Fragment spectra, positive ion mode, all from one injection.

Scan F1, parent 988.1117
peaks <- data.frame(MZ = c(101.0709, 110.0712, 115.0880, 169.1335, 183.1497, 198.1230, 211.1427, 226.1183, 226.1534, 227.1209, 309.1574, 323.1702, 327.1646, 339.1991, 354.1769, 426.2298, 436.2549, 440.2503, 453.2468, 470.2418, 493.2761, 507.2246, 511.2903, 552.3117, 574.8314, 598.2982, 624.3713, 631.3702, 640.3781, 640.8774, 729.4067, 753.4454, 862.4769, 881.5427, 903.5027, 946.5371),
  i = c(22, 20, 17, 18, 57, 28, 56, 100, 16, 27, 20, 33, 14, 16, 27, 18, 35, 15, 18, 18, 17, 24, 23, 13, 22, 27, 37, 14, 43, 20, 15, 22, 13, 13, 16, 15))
Low-mass fragments fit 110.0712 C5H8N3+, 101.0709 C4H9N2O+. Commonly read as 110.0712 (histidine immonium), though other structures fit. Formula: undetermined. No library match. It comes off at 5.1 min.

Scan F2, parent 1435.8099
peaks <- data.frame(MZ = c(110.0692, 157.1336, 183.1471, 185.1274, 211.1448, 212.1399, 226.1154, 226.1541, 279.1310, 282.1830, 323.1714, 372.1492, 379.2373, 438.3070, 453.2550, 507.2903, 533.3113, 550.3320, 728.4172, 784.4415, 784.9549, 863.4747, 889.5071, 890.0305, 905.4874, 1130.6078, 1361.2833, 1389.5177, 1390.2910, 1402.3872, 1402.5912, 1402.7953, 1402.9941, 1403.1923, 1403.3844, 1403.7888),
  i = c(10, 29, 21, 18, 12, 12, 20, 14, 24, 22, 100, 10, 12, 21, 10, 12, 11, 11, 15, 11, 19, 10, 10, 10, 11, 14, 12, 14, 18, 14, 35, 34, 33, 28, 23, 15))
Mass differences fit CH4O to 1403.7888. Low-mass fragments fit 157.1336 C8H17N2O+. Formula: undetermined. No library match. It comes off at 4.7 min.

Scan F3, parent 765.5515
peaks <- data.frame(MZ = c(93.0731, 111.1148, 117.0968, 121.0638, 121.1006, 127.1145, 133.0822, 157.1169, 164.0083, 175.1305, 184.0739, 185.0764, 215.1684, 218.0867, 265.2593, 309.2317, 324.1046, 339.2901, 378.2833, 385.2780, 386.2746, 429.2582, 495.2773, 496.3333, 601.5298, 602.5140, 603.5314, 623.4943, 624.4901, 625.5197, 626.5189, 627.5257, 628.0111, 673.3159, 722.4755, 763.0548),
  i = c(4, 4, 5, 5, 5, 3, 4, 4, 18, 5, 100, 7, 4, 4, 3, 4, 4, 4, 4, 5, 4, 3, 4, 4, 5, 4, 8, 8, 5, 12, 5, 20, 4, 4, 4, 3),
  annotation = c(NA, NA, NA, NA, "C9H13+", NA, NA, NA, NA, NA, "C5H15NO4P+", NA, NA, NA, NA, NA, NA, "C21H39O3+", NA, NA, NA, NA, NA, NA, NA, "C38H68NO4+", NA, NA, NA, NA, NA, NA, NA, NA, NA, NA))
A weak lead: SM 38:6;O3, C43H77N2O7P, [M+H]+. It comes off at 9.7 min.

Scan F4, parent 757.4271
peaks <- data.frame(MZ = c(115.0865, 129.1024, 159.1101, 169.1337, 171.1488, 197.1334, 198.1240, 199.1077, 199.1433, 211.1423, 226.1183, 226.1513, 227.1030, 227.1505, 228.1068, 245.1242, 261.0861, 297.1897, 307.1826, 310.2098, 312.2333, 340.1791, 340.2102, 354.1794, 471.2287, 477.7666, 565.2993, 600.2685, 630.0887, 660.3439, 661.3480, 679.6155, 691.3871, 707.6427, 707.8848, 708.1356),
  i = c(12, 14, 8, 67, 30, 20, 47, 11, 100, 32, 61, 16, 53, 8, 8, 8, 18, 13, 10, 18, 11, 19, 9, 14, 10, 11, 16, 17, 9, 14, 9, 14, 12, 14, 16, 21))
Low-mass fragments fit 169.1337 C9H17N2O+, 129.1024 C6H13N2O+, 115.0865 C5H11N2O+. Formula: undetermined. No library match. It comes off at 3.6 min.

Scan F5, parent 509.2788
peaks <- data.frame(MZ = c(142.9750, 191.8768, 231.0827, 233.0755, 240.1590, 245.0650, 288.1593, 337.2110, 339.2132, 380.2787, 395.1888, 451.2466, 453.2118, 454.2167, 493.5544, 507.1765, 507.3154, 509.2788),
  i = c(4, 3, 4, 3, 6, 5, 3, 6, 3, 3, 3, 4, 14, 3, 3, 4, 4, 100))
Ion formula probably C29H43NaO4P+. This ion alone may not settle the call. It comes off at 8.1 min.

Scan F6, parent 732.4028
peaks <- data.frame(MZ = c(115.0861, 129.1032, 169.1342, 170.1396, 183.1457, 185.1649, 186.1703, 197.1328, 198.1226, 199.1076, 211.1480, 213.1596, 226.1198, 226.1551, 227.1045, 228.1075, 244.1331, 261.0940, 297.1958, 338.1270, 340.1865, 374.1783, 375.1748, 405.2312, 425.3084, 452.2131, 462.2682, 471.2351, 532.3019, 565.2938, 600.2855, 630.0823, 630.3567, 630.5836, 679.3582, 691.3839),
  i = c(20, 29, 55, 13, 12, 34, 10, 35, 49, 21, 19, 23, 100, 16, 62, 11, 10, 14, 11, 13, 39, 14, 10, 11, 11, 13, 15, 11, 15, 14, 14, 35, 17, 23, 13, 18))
Low-mass fragments fit 169.1342 C9H17N2O+, 115.0861 C5H11N2O+. Formula: undetermined. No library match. It comes off at 3.5 min.

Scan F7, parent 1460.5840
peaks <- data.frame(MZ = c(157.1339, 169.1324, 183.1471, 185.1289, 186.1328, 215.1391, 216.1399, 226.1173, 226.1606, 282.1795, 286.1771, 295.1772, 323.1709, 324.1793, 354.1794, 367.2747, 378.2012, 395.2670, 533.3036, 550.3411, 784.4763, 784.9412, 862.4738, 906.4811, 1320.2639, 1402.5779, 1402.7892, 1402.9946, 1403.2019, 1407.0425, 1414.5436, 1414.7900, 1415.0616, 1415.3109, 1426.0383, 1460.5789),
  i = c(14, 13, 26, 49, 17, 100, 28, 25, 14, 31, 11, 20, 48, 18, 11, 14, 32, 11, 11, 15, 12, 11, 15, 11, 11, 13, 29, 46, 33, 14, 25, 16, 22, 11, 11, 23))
Mass differences fit C2H6O to 1414.5436. Low-mass fragments fit 157.1339 C8H17N2O+. Formula: undetermined. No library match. It comes off at 4.7 min.

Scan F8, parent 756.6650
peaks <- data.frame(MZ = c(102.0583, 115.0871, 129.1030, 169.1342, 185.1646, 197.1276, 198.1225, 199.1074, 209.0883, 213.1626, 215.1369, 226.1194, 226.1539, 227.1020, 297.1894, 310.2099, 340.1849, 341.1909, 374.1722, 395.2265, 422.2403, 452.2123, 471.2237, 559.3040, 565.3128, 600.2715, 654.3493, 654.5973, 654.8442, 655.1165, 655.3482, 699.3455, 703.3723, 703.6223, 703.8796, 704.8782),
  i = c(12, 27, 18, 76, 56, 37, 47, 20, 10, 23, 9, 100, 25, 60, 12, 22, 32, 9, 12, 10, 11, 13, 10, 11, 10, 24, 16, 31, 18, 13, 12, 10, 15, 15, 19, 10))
Low-mass fragments fit 169.1342 C9H17N2O+, 129.1030 C6H13N2O+, 115.0871 C5H11N2O+. Formula: undetermined. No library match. It comes off at 3.5 min.

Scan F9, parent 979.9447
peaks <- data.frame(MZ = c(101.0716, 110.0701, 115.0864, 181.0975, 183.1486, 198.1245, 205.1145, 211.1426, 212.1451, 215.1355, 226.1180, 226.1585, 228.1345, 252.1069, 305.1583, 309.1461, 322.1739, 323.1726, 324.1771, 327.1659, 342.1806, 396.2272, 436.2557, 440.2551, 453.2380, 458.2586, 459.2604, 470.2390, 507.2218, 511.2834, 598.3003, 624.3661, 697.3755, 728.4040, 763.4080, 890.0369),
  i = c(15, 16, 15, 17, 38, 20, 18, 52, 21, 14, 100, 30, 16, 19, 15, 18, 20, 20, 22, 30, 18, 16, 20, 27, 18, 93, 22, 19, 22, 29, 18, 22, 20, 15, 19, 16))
Low-mass fragments fit 115.0864 C5H11N2O+, 101.0716 C4H9N2O+. Formula: undetermined. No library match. It comes off at 5.1 min.

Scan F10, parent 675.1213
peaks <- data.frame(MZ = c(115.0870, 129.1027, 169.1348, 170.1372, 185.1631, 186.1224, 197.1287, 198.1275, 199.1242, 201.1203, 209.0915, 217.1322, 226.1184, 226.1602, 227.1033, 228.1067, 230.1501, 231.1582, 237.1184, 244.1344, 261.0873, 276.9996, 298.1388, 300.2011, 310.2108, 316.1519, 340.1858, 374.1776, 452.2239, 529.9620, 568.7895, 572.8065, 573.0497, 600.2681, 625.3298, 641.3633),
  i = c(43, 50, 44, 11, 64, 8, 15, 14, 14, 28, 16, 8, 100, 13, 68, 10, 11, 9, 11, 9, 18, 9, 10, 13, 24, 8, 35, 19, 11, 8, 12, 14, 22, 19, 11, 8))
Low-mass fragments fit 129.1027 C6H13N2O+, 115.0870 C5H11N2O+. Formula: undetermined. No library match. It comes off at 3.5 min.

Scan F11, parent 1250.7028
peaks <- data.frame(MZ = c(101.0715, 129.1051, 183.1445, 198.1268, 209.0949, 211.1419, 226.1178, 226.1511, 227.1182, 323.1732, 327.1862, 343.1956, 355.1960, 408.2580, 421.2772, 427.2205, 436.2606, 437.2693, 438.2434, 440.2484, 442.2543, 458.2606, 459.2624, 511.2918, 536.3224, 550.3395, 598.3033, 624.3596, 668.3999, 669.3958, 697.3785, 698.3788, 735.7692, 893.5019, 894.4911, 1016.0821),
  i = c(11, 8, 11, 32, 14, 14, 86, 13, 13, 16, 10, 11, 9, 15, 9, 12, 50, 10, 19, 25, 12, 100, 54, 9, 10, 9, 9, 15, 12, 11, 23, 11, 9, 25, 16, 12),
  annotation = c("C4H9N2O+", NA, NA, "C14H16N+", "C13H11N3+•", NA, "C10H16N3O3+", NA, NA, "C16H19N8+", NA, NA, NA, NA, NA, NA, NA, NA, NA, NA, NA, NA, NA, NA, NA, NA, NA, NA, NA, NA, NA, NA, NA, NA, NA, NA))
Ion formula probably C63H92N15O12+. This ion alone may not settle the call. It comes off at 5.1 min.

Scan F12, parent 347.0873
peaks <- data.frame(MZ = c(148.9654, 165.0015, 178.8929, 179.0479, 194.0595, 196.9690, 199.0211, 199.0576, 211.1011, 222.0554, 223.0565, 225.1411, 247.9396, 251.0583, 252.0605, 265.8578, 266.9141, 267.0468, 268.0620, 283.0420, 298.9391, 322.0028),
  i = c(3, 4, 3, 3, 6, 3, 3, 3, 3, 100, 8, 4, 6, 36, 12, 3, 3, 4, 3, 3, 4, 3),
  annotation = c(NA, NA, NA, NA, "C13H8NO+", NA, NA, NA, NA, "C14H8NO2+", NA, NA, NA, "C15H9NO3+•", NA, NA, NA, NA, NA, NA, NA, NA))
Tentatively COC(=O)c1c(C)nc(CO)c(C(=O)O)c1-c1ccccc1[N+](=O)[O-] or a related isomer (C16H14N2O7, [M+H]+). Class: Benzene and substituted derivatives. A better scan would help confirm this. It comes off at 3.3 min.
Chance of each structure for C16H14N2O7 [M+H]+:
COC(=O)c1c(C)nc(CO)c(C(=O)O)c1-c1ccccc1[N+](=O)[O-]: 0.31
COC(=O)c1c(C)nc(CO)c(C(=O)O)c1-c1cccc([N+](=O)[O-])c1 (in silico): 0.04
none of these: 0.65

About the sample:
Organism or sample type: Homo sapiens
Instrument: maXis
Sample: material: breast milk; method: positive ESI, C18 RP-UPLC, maXis Impact, 5 uL injection; extract: methanol-water (4:1); clinical group: healthy
Tags: breast milk, GNPS, SEED CMI
